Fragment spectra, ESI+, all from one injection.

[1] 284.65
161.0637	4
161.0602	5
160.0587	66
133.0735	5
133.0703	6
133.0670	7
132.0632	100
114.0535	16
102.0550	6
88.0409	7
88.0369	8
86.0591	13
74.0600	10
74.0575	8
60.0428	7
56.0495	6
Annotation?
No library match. Formula: undetermined. By mass alone: 74.0600 C3H8NO+, 56.0495 C3H6N+. tR 11.5 min.

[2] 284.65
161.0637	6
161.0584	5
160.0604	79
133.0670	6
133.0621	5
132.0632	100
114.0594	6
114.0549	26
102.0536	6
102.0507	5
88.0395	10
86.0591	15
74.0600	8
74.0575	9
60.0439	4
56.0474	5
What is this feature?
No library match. Formula: undetermined. By mass alone: 74.0600 C3H8NO+. tR 11.5 min.

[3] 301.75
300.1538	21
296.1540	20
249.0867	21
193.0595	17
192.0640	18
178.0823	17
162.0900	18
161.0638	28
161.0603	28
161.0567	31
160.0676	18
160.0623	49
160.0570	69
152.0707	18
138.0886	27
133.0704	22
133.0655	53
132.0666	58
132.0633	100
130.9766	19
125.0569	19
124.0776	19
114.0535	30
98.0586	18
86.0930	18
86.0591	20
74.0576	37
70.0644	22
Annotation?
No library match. Formula: undetermined. tR 11.4 min.

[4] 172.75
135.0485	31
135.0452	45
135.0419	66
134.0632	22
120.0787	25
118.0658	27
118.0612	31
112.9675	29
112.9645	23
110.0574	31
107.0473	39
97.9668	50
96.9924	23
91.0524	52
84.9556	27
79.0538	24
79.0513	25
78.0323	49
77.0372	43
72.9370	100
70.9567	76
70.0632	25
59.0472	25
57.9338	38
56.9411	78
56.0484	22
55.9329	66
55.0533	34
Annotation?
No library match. Formula: undetermined. tR 11.5 min.

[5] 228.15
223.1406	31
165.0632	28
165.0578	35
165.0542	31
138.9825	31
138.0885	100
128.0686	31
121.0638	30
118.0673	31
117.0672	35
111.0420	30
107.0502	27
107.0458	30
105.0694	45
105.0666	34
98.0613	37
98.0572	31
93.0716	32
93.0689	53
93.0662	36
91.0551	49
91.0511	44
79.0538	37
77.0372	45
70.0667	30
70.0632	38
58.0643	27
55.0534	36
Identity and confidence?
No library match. Formula: undetermined. By mass alone: 79.0538 C6H7+. tR 11.5 min.

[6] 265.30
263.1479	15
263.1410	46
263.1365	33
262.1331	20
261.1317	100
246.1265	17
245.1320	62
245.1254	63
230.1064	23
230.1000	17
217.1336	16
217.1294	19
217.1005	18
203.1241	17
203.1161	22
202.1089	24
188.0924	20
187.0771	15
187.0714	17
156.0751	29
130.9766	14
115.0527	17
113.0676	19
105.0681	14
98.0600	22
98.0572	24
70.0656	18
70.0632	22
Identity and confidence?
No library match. Formula: undetermined. tR 11.4 min.

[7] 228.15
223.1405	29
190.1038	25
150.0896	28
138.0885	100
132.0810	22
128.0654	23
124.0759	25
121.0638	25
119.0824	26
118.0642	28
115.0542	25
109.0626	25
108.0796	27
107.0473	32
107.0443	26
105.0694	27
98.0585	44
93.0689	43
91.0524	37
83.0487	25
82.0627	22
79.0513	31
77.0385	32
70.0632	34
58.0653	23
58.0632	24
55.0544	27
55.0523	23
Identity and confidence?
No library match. Formula: undetermined. By mass alone: 132.0810 C9H10N+, 115.0542 C9H7+, 77.0385 C6H5+, 58.0653 C3H8N+, 55.0544 C4H7+. tR 11.5 min.

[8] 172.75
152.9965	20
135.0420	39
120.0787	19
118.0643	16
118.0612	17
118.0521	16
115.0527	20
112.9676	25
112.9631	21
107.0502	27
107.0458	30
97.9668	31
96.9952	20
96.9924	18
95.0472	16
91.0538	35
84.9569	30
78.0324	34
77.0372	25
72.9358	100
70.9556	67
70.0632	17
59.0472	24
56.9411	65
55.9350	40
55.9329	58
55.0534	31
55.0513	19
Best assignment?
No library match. Formula: undetermined. tR 11.5 min.

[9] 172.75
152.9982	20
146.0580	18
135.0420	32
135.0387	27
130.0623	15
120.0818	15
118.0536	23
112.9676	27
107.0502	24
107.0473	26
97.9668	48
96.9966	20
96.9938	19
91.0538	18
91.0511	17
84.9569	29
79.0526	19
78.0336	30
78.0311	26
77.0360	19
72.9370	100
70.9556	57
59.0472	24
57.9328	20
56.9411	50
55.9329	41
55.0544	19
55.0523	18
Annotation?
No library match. Formula: undetermined. tR 11.5 min.

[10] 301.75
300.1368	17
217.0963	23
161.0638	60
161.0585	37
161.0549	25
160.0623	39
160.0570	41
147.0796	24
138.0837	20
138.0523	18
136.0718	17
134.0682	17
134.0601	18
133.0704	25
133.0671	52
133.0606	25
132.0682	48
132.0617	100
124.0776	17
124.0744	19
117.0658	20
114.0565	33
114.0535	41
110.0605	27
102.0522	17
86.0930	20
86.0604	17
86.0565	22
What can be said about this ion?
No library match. Formula: undetermined. By mass alone: 86.0604 C4H8NO+. tR 11.4 min.

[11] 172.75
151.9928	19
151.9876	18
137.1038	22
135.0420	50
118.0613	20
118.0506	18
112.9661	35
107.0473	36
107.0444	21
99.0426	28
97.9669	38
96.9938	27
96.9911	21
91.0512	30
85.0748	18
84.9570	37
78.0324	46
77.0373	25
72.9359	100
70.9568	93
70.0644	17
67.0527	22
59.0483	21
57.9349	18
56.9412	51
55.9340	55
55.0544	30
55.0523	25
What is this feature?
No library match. Formula: undetermined. tR 11.4 min.

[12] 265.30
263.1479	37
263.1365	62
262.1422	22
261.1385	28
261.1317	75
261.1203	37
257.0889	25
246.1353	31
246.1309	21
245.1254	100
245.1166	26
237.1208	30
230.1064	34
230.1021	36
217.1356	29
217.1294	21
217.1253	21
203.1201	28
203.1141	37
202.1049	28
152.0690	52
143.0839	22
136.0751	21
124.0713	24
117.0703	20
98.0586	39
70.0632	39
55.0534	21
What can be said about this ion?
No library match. Formula: undetermined. tR 11.4 min.

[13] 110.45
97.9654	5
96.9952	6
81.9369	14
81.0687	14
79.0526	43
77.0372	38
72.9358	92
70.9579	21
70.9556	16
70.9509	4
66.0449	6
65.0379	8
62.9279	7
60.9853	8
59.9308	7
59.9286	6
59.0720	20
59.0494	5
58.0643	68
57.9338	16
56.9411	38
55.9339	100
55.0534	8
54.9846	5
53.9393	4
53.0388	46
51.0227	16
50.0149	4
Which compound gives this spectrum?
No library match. Formula: undetermined. tR 11.5 min.

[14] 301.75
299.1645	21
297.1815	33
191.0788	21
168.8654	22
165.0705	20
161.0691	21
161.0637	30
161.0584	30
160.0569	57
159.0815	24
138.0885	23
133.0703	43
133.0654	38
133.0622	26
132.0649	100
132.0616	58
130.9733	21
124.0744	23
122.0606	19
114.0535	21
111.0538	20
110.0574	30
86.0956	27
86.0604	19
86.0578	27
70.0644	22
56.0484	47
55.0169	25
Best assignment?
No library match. Formula: undetermined. By mass alone: 86.0604 C4H8NO+. tR 11.5 min.

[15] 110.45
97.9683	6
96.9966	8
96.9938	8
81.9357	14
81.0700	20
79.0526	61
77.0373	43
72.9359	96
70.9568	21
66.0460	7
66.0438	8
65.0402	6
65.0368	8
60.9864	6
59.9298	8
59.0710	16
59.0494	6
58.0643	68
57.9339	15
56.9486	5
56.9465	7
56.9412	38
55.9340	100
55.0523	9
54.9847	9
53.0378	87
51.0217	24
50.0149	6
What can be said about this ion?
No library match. Formula: undetermined. tR 11.4 min.

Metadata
Study organism: Water
Run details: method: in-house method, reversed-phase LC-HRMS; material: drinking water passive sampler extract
